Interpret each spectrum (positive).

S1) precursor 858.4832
{"peak_list": {"67.0550": [38, "C5H7+"],"69.0706": [65, "C5H9+"],"79.0548": [72, "C6H7+"],"81.0704": [100, "C6H9+"],"91.0547": [61, "C7H7+"],"93.0703": [52, "C7H9+"],"107.0858": [43, "C8H11+"],"109.0650": [36, "C7H9O+"],"119.0856": [36, "C9H11+"],"245.1535": [74, "C16H21O2+"],"263.1638": [51, "C16H23O3+"],"337.2000": [35, "C19H29O5+"],"381.2265": [74, "C21H33O6+"],"643.3838": 50}}
-> Ion formula probably C43H72NO16+. (p = 0.54). Collision energy 27.5.

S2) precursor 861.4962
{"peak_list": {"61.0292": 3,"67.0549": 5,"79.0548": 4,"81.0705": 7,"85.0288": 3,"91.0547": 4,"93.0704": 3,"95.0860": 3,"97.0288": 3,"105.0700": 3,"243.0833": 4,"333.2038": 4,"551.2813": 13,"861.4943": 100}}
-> By mass alone: 105.0700 C8H9+, 97.0288 C5H5O2+, 95.0860 C7H11+, 93.0704 C7H9+, 91.0547 C7H7+, 85.0288 C4H5O2+, 81.0705 C6H9+, 79.0548 C6H7+, 67.0549 C5H7+, 61.0292 C2H5O2+. Commonly read as 91.0547 (benzyl or tropylium), though other structures fit. Collision energy 27.5.

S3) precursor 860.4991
{"peak_list": {"67.0549": [40, "C5H7+"],"69.0706": [40, "C5H9+"],"79.0548": [62, "C6H7+"],"81.0704": [100, "C6H9+"],"91.0547": [47, "C7H7+"],"93.0703": [42, "C7H9+"],"105.0701": [32, "C8H9+"],"107.0858": [37, "C8H11+"],"119.0856": [41, "C9H11+"],"123.0805": [32, "C8H11O+"],"125.0961": [33, "C8H13O+"],"245.1536": [50, "C16H21O2+"],"263.1638": [35, "C16H23O3+"],"291.1948": [47, "C18H27O3+"]}}
-> Ion formula probably C43H74NO16+. (p = 0.63). Collision energy 27.5.

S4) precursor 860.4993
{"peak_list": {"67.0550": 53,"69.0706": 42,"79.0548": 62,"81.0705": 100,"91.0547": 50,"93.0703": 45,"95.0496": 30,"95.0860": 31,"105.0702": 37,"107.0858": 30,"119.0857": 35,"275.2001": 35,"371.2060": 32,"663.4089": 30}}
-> By mass alone: 119.0857 C9H11+, 107.0858 C8H11+, 105.0702 C8H9+, 95.0860 C7H11+, 95.0496 C6H7O+, 93.0703 C7H9+, 91.0547 C7H7+, 81.0705 C6H9+, 79.0548 C6H7+, 69.0706 C5H9+, 67.0550 C5H7+. Commonly read as 91.0547 (benzyl or tropylium), though other structures fit. Collision energy 27.5.

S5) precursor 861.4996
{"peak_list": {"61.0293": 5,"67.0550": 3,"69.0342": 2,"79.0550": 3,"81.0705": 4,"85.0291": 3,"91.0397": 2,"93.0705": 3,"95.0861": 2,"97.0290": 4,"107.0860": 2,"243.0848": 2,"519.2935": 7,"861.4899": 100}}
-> By mass alone: 107.0860 C8H11+, 97.0290 C5H5O2+, 95.0861 C7H11+, 93.0705 C7H9+, 91.0397 C3H7O3+, 85.0291 C4H5O2+, 81.0705 C6H9+, 79.0550 C6H7+, 69.0342 C4H5O+, 67.0550 C5H7+. Collision energy 27.5.

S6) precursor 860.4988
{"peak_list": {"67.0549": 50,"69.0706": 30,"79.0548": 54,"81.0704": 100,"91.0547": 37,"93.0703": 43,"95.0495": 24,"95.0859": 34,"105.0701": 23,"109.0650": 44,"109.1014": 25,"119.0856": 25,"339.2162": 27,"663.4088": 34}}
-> By mass alone: 119.0856 C9H11+, 109.1014 C8H13+, 109.0650 C7H9O+, 105.0701 C8H9+, 95.0859 C7H11+, 95.0495 C6H7O+, 93.0703 C7H9+, 91.0547 C7H7+, 81.0704 C6H9+, 79.0548 C6H7+, 69.0706 C5H9+, 67.0549 C5H7+. Commonly read as 91.0547 (benzyl or tropylium), though other structures fit. Collision energy 27.5.

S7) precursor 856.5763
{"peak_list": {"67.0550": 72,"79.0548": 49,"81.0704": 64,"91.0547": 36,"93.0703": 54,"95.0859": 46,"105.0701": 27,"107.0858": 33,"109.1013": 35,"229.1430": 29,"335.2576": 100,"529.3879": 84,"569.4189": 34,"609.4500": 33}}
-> By mass alone: 109.1013 C8H13+, 107.0858 C8H11+, 105.0701 C8H9+, 95.0859 C7H11+, 93.0703 C7H9+, 91.0547 C7H7+, 81.0704 C6H9+, 79.0548 C6H7+, 67.0550 C5H7+. Commonly read as 91.0547 (benzyl or tropylium), though other structures fit. Collision energy 27.5.

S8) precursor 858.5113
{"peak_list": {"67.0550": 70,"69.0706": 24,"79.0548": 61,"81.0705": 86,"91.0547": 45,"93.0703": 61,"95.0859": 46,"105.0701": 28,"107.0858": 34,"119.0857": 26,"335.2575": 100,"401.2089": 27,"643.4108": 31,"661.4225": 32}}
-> By mass alone: 119.0857 C9H11+, 107.0858 C8H11+, 105.0701 C8H9+, 95.0859 C7H11+, 93.0703 C7H9+, 91.0547 C7H7+, 81.0705 C6H9+, 79.0548 C6H7+, 69.0706 C5H9+, 67.0550 C5H7+. Commonly read as 91.0547 (benzyl or tropylium), though other structures fit. Collision energy 27.5.

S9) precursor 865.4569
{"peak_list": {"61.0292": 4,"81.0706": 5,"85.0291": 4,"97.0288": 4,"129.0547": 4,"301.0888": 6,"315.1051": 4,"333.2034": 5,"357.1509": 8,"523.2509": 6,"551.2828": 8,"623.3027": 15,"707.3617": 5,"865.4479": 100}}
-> By mass alone: 129.0547 C6H9O3+, 97.0288 C5H5O2+, 85.0291 C4H5O2+, 81.0706 C6H9+, 61.0292 C2H5O2+. Collision energy 27.5.

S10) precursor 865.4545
{"peak_list": {"61.0291": [7, "C2H5O2+"],"73.0292": [6, "C3H5O2+"],"85.0290": [5, "C4H5O2+"],"91.0544": [5, "C7H7+"],"97.0289": [5, "C5H5O2+"],"301.0888": [8, "C11H18NaO8+"],"315.1043": [5, "C12H20NaO8+"],"333.2046": [5, "C18H30NaO4+"],"357.1518": [9, "C15H26NaO8+"],"523.2488": 6,"551.2815": [11, "C27H44NaO10+"],"597.2854": 5,"623.3022": [20, "C30H48NaO12+"],"865.4565": [100, "C43H70NaO16+ (precursor)"]}}
-> Likely formula C43H70O16 ([M+Na]+, ion C43H70NaO16+). (p = 0.78). Collision energy 27.5.

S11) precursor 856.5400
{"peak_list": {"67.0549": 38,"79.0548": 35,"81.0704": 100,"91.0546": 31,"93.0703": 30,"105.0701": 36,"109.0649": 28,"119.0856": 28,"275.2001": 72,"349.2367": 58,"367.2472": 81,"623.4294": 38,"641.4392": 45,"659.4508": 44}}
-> By mass alone: 119.0856 C9H11+, 109.0649 C7H9O+, 105.0701 C8H9+, 93.0703 C7H9+, 91.0546 C7H7+, 81.0704 C6H9+, 79.0548 C6H7+, 67.0549 C5H7+. Commonly read as 91.0546 (benzyl or tropylium), though other structures fit. Collision energy 27.5.

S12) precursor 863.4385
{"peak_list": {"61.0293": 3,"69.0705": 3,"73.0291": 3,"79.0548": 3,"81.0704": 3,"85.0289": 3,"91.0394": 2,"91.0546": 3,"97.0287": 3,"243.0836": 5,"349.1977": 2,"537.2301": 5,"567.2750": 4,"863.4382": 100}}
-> By mass alone: 97.0287 C5H5O2+, 91.0546 C7H7+, 91.0394 C3H7O3+, 85.0289 C4H5O2+, 81.0704 C6H9+, 79.0548 C6H7+, 73.0291 C3H5O2+, 69.0705 C5H9+. Commonly read as 91.0546 (benzyl or tropylium), though other structures fit. Collision energy 27.5.

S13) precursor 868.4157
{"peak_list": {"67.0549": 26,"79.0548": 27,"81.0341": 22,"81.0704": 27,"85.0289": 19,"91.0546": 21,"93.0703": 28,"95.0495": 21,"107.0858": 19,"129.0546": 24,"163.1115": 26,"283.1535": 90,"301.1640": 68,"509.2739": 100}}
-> By mass alone: 129.0546 C6H9O3+, 107.0858 C8H11+, 95.0495 C6H7O+, 93.0703 C7H9+, 91.0546 C7H7+, 85.0289 C4H5O2+, 81.0704 C6H9+, 81.0341 C5H5O+, 79.0548 C6H7+, 67.0549 C5H7+. Commonly read as 91.0546 (benzyl or tropylium), though other structures fit. Collision energy 27.5.

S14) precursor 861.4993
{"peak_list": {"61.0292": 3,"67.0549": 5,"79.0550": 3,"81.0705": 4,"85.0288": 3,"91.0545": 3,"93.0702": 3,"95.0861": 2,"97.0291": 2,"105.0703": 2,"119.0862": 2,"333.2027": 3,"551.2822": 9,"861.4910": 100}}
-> By mass alone: 119.0862 C9H11+, 105.0703 C8H9+, 97.0291 C5H5O2+, 95.0861 C7H11+, 93.0702 C7H9+, 91.0545 C7H7+, 85.0288 C4H5O2+, 81.0705 C6H9+, 79.0550 C6H7+, 67.0549 C5H7+, 61.0292 C2H5O2+. Commonly read as 91.0545 (benzyl or tropylium), though other structures fit. Collision energy 27.5.

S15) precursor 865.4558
{"peak_list": {"61.0291": [5, "C2H5O2+"],"81.0705": [5, "C6H9+"],"85.0288": [5, "C4H5O2+"],"243.0836": [6, "C9H16NaO6+"],"301.0889": [14, "C11H18NaO8+"],"315.1042": [5, "C12H20NaO8+"],"373.1100": [7, "C14H22NaO10+"],"385.1829": [8, "C17H30NaO8+"],"455.1876": 8,"523.2510": [15, "C25H40NaO10+"],"582.2625": 5,"595.2709": [8, "C28H44NaO12+"],"707.3597": [5, "C35H56NaO13+ loss of C8H14O3"],"865.4528": [100, "C43H70NaO16+ (precursor)"]}}
-> Ion formula probably C43H70NaO16+. (p = 0.62). Collision energy 27.5.

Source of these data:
Species named by the depositors: Aconitum carmichaelii
Mass spectrometer: Q Exactive
Dataset: Reference metabolome of Aconitum carmichaelii, several tissues, redundant spectra removed
